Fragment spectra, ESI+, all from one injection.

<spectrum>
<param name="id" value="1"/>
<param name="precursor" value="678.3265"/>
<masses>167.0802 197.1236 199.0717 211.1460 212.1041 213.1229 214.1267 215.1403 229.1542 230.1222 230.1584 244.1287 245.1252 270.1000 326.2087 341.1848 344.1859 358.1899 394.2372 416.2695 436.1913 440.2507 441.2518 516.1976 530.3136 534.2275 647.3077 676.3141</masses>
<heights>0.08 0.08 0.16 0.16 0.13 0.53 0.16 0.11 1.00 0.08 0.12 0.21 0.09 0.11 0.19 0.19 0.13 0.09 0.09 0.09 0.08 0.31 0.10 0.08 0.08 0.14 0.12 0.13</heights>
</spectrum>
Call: No formula scored well. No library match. RT 4.0 min.

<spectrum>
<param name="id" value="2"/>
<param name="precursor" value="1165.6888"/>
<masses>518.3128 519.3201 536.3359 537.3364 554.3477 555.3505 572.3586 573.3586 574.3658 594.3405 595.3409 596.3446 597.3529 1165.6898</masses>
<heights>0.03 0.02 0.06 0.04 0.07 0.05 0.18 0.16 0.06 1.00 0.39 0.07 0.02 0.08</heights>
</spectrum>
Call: Ion formula C66H98N2NaO14+; adduct and structure open. Some main peaks are unassigned, so the spectrum may be mixed. RT 5.0 min.

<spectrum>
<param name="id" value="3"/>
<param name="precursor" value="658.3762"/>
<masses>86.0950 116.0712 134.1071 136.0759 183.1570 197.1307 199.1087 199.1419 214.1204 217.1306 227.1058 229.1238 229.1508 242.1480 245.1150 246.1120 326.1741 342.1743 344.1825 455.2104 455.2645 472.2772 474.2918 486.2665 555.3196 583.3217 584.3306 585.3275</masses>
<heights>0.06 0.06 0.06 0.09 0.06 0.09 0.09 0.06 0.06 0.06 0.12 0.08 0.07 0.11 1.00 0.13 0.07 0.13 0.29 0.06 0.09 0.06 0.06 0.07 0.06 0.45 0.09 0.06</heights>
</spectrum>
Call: By mass alone: 116.0712 C5H10NO2+, 86.0950 C5H12N+. No formula scored well. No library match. RT 4.3 min.

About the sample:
Mass spectrometer: maXis
Sample metadata: time: 1 h; treatment: Tyrosocholic acid; setting: bioreactor
Study: Bile Acid Bioreactor Samples
Repository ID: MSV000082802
